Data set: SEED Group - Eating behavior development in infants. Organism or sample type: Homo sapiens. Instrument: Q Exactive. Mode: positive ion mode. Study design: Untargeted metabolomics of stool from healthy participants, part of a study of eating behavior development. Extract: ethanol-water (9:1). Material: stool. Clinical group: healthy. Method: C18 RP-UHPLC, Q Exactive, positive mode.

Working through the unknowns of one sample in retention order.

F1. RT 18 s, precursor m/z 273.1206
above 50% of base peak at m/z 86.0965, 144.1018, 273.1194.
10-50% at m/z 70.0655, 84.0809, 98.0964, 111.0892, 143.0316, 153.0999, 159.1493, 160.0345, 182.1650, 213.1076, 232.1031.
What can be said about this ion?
Ion formula C10H22KN2O4+; adduct and structure open. This ion alone may not settle the call.

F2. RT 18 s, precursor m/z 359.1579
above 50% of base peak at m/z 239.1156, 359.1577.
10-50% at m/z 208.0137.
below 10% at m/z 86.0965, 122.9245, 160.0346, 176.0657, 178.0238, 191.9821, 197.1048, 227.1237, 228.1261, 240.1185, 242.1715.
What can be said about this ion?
Likely formula C14H28N2O6 ([M+K]+, ion C14H28KN2O6+). This ion alone may not settle the call. (p = 0.86).
Fragment ions: 359.1577 C14H28KN2O6+ (precursor); 239.1156 C10H20KN2O2+; 227.1237 C7H19N2O6+; 197.1048 C8H18KN2O+; 86.0965 C5H12N+

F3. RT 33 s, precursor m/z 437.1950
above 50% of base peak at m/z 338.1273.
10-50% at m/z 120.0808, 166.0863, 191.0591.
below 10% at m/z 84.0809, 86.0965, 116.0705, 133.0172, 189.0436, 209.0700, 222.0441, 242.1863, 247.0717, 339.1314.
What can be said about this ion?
Low-mass fragments fit 120.0808 C8H10N+, 116.0705 C5H10NO2+, 86.0965 C5H12N+. No formula scored well. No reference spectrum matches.

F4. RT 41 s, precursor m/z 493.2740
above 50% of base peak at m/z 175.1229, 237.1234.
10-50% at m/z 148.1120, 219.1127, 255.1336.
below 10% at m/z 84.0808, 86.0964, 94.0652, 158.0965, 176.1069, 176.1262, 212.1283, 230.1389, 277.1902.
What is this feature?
Low-mass fragments fit 158.0965 C11H12N+, 148.1120 C10H14N+, 94.0652 C6H8N+. Tentative formulas, best first: C26H41N2O5S+ 0.11. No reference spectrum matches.

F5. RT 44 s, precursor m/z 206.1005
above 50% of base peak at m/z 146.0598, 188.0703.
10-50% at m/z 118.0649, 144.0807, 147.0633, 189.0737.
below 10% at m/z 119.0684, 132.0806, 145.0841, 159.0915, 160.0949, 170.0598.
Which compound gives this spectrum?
[M+H]+ of C11H12N2O2, probably Tryptophan, NC(Cc1c[nH]c2ccccc12)C(=O)O. Class: Indoles and derivatives. What was isolated is the M+1 isotope of that ion. (p = 0.79)

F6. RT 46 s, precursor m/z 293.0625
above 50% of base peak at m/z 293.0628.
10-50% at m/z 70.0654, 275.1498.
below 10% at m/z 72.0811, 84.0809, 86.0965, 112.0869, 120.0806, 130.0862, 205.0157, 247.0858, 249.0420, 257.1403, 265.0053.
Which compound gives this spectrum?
Low-mass fragments fit 130.0862 C6H12NO2+, 112.0869 C5H10N3+, 86.0965 C5H12N+, 84.0809 C5H10N+, 72.0811 C4H10N+, 70.0654 C4H8N+. Possible markers: 86.0965 (leucine or isoleucine immonium), 84.0809 (lysine or pipecolate immonium), 70.0654 (proline immonium). No formula scored well. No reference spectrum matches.

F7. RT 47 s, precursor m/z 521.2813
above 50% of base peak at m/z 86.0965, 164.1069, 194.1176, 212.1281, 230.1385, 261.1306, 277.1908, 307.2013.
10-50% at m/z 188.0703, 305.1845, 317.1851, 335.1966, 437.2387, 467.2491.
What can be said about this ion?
Likely formula C22H40N4O10 ([M+H]+, ion C22H41N4O10+). Class: Carboxylic acids and derivatives. (p = 0.88).
Fragment ions: 467.2491 C22H35N4O7+ (loss of 3 H2O); 307.2013 C17H27N2O3+; 277.1908 C16H25N2O2+; 230.1385 C11H20NO4+; 212.1281 C11H18NO3+; 194.1176 C11H16NO2+; 188.0703 C11H10NO2+; 164.1069 C10H14NO+; 86.0965 C5H12N+

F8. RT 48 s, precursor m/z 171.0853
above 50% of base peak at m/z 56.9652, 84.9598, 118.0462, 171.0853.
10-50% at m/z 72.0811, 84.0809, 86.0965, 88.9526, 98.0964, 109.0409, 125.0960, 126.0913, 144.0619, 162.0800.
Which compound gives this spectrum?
Low-mass fragments fit 125.0960 C8H13O+. No formula scored well. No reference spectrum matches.

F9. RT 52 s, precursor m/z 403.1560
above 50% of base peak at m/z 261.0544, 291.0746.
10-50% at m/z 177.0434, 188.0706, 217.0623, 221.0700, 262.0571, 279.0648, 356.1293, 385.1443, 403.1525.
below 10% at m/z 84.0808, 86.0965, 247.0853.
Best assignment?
Low-mass fragments fit 86.0965 C5H12N+, 84.0808 C5H10N+. No formula scored well. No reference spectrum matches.

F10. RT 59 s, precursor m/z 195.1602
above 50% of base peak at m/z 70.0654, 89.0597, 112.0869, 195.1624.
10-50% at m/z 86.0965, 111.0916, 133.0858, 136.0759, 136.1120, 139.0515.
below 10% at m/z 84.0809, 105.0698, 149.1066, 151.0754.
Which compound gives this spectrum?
Low-mass fragments fit 149.1066 C9H13N2+, 136.1120 C9H14N+, 112.0869 C5H10N3+, 111.0916 C6H11N2+, 86.0965 C5H12N+, 84.0809 C5H10N+, 70.0654 C4H8N+. Possible markers: 86.0965 (leucine or isoleucine immonium), 70.0654 (proline immonium). No formula scored well. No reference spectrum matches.

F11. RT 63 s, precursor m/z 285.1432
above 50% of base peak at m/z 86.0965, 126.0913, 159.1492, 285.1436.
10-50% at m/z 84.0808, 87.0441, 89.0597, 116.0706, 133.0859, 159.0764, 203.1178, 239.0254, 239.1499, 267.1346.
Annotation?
Tentative formulas, best first: C13H21N2O5+ 0.64. If right, neutral C13H20N2O5, [M+H]+. If C13H21N2O5+: assigned ions: 267.1346 C13H19N2O4+, 203.1178 C12H15N2O+, 159.0764 C6H11N2O3+, 133.0859 C6H13O3+, 126.0913 C7H12NO+, 116.0706 C5H10NO2+, 89.0597 C4H9O2+, 87.0441 C4H7O2+, 86.0965 C5H12N+, 84.0808 C5H10N+. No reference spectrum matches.

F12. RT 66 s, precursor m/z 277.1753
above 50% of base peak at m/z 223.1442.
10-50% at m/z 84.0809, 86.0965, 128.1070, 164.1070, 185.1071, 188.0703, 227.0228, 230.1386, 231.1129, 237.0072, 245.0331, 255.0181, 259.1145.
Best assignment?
Likely formula C12H24N2O5 ([M+H]+, ion C12H25N2O5+). A better scan would help confirm this. (p = 0.90).
Fragment ions: 230.1386 C11H20NO4+ (loss of CH5NO); 223.1442 C12H19N2O2+ (loss of 3 H2O); 164.1070 C10H14NO+; 128.1070 C7H14NO+; 86.0965 C5H12N+; 84.0809 C5H10N+

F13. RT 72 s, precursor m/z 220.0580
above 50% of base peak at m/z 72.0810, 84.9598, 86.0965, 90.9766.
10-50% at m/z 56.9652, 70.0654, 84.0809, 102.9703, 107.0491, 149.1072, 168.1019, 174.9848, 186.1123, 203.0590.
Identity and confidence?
Ion formula probably C9H11NNaO4+. This ion alone may not settle the call. Much of the strong signal is not assigned to this ion.

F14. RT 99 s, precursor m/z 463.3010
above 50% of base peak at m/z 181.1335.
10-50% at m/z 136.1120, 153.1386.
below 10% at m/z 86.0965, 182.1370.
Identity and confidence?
Tentative formulas, best first: C22H43N2O8+ 0.73. If C22H43N2O8+: main product ions: 181.1335 C10H17N2O+, 153.1386 C9H17N2+, 136.1120 C9H14N+. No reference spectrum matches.

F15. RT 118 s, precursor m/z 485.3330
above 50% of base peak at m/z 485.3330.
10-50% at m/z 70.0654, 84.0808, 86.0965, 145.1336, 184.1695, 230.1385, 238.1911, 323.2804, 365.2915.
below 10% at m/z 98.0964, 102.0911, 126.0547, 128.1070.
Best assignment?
Ion formula probably C24H45N4O6+. (p = 0.67).
Fragment ions: 485.3330 C24H45N4O6+ (precursor); 365.2915 C20H37N4O2+; 323.2804 C18H35N4O+; 238.1911 C13H24N3O+; 230.1385 C11H20NO4+; 184.1695 C11H22NO+; 145.1336 C7H17N2O+; 128.1070 C7H14NO+; 126.0547 C6H8NO2+; 102.0911 C5H12NO+; 98.0964 C6H12N+; 86.0965 C5H12N+; 84.0808 C5H10N+; 70.0654 C4H8N+

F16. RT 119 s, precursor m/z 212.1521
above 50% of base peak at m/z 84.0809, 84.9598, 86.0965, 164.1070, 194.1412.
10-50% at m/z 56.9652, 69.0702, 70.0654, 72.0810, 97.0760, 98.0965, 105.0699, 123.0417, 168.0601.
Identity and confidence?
Precursor loses H2O to 194.1412. Low-mass fragments fit 97.0760 C5H9N2+. No formula scored well. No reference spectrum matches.

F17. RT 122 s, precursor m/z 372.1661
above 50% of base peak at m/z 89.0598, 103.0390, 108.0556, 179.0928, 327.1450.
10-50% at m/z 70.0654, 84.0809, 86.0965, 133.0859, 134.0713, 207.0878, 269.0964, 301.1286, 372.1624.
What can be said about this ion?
Ion formula probably C18H22N5O4+. (p = 0.61).
Fragment ions: 372.1624 C18H22N5O4+ (precursor); 327.1450 C17H19N4O3+ (loss of CH3NO); 301.1286 C15H17N4O3+ (loss of C3H5NO); 207.0878 C9H11N4O2+; 179.0928 C8H11N4O+; 134.0713 C7H8N3+; 108.0556 C5H6N3+; 103.0390 C4H7O3+; 86.0965 C5H12N+; 84.0809 C5H10N+; 70.0654 C4H8N+

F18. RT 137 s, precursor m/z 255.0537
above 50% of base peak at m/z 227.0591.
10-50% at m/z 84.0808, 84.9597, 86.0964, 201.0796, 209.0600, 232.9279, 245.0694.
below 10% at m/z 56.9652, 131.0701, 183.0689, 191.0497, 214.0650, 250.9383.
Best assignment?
Likely metal adduct ion. (p = 0.54)

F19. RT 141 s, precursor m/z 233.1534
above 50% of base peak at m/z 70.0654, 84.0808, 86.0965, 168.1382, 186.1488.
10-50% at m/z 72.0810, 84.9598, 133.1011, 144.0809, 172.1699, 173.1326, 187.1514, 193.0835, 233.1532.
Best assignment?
Precursor loses C2H4O2 to 173.1326. Low-mass fragments fit 173.1326 C13H17+, 172.1699 C10H22NO+, 133.1011 C10H13+, 86.0965 C5H12N+, 84.0808 C5H10N+, 72.0810 C4H10N+, 70.0654 C4H8N+. Possible markers: 86.0965 (leucine or isoleucine immonium), 84.0808 (lysine or pipecolate immonium), 70.0654 (proline immonium). No formula scored well. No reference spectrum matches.

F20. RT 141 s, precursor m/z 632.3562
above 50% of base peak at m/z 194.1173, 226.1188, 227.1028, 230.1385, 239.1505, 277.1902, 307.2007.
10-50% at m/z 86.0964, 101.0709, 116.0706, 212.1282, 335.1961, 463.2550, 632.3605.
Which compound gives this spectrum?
Low-mass fragments fit 116.0706 C5H10NO2+, 101.0709 C4H9N2O+, 86.0964 C5H12N+. Possible markers: 86.0964 (leucine or isoleucine immonium). No formula scored well. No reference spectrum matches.

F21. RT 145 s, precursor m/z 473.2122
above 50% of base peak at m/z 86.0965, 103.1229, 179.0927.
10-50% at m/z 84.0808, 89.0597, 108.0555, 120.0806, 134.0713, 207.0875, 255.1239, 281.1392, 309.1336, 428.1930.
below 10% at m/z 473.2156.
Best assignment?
Low-mass fragments fit 134.0713 C7H8N3+, 120.0806 C8H10N+, 108.0555 C5H6N3+, 103.1229 C5H15N2+, 89.0597 C4H9O2+, 86.0965 C5H12N+, 84.0808 C5H10N+. Possible markers: 86.0965 (leucine or isoleucine immonium). Tentative formulas, best first: C22H29N6O6+ 0.17. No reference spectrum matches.

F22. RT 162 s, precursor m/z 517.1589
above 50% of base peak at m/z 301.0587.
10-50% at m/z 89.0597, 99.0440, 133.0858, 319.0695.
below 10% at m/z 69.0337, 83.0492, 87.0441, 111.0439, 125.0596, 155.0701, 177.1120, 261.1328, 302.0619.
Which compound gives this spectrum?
Low-mass fragments fit 155.0701 C8H11O3+, 133.0858 C6H13O3+, 111.0439 C6H7O2+, 99.0440 C5H7O2+, 89.0597 C4H9O2+, 87.0441 C4H7O2+. Possible markers: 133.0858 (polyethylene glycol unit), 89.0597 (polyethylene glycol unit). Tentative formulas, best first: C20H29N4O10S+ 0.18. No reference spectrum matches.

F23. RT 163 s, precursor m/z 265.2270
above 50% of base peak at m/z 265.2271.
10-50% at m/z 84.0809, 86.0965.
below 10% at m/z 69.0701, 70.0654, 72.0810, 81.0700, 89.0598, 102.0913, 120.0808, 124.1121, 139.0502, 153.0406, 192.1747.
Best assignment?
Tentative formulas, best first: C16H29N2O+ 0.52. If right, neutral C16H28N2O, [M+H]+. If C16H29N2O+: fragment formulas: 192.1747 C13H22N+, 124.1121 C8H14N+, 120.0808 C8H10N+, 102.0913 C5H12NO+, 86.0965 C5H12N+, 84.0809 C5H10N+, 81.0700 C6H9+, 72.0810 C4H10N+, 70.0654 C4H8N+, 69.0701 C5H9+. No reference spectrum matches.

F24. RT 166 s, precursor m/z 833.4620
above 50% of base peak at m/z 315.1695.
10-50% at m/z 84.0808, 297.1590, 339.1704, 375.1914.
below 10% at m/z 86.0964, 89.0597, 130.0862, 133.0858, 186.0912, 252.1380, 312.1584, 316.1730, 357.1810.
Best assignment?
Low-mass fragments fit 133.0858 C6H13O3+, 130.0862 C6H12NO2+, 89.0597 C4H9O2+, 84.0808 C5H10N+. No formula scored well. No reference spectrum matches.

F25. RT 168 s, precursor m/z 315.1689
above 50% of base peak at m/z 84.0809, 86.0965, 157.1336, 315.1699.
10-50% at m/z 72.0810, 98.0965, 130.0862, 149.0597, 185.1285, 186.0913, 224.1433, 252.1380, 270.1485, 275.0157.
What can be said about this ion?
Precursor loses CH3NO to 270.1485. Tentative formulas, best first: C18H23N2O3+ 0.69. If right, neutral C18H22N2O3, [M+H]+. If C18H23N2O3+: assigned ions: 270.1485 C17H20NO2+, 252.1380 C17H18NO+, 224.1433 C16H18N+, 186.0913 C12H12NO+, 185.1285 C9H17N2O2+, 157.1336 C8H17N2O+, 149.0597 C9H9O2+, 130.0862 C6H12NO2+, 98.0965 C6H12N+, 86.0965 C5H12N+, 84.0809 C5H10N+, 72.0810 C4H10N+. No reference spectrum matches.

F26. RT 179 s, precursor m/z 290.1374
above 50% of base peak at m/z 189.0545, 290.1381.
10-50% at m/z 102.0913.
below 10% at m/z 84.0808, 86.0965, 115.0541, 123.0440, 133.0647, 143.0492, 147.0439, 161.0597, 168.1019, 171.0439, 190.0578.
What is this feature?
Tentatively O=C(C=CC=Cc1ccc(O)c(O)c1)N1CCC(O)CC1 (C16H19NO4, [M+H]+). (p = 0.70).
Possible structures for C16H19NO4 [M+H]+ (probability): O=C(C=CC=Cc1ccc(O)c(O)c1)N1CCC(O)CC1 70%; none of these 30%
Fragment ions: 290.1381 C16H20NO4+ (precursor); 189.0545 C11H9O3+; 171.0439 C11H7O2+; 161.0597 C10H9O2+; 147.0439 C9H7O2+; 133.0647 C9H9O+; 123.0440 C7H7O2+; 102.0913 C5H12NO+; 84.0808 C5H10N+

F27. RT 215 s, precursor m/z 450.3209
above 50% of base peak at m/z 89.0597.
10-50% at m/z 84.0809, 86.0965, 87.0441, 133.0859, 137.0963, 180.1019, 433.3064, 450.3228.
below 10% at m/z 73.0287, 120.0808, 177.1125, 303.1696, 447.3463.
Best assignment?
Ion formula probably C26H44NO5+. (p = 0.78).
Fragment ions: 450.3228 C26H44NO5+ (precursor); 180.1019 C10H14NO2+; 137.0963 C9H13O+; 120.0808 C8H10N+; 87.0441 C4H7O2+; 86.0965 C5H12N+; 84.0809 C5H10N+; 73.0287 C3H5O2+

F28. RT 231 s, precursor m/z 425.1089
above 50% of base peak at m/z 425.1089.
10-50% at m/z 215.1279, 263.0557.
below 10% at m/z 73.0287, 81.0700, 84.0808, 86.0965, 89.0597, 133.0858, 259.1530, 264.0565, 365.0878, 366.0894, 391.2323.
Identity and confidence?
Precursor loses C2H4O2 to 365.0878, C6H10O5 to 263.0557. Low-mass fragments fit 133.0858 C6H13O3+, 89.0597 C4H9O2+, 86.0965 C5H12N+, 84.0808 C5H10N+, 81.0700 C6H9+, 73.0287 C3H5O2+. Possible markers: 89.0597 (polyethylene glycol unit). Tentative formulas, best first: C16H23N2NaO8P+ 0.17. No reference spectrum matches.

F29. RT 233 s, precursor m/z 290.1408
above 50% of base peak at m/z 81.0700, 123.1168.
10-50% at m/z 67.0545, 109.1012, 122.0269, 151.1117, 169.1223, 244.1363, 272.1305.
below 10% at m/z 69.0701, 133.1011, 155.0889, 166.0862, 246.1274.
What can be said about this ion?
Likely formula C13H23NO4S ([M+H]+, ion C13H24NO4S+). Class: Carboxylic acids and derivatives. (p = 0.80).
Fragment ions: 272.1305 C13H22NO3S+ (loss of H2O); 244.1363 C12H22NO2S+ (loss of CH2O2); 169.1223 C10H17O2+; 166.0862 C9H12NO2+; 155.0889 C9H15S+; 151.1117 C10H15O+; 133.1011 C10H13+; 123.1168 C9H15+; 122.0269 C3H8NO2S+; 109.1012 C8H13+; 81.0700 C6H9+; 69.0701 C5H9+; 67.0545 C5H7+
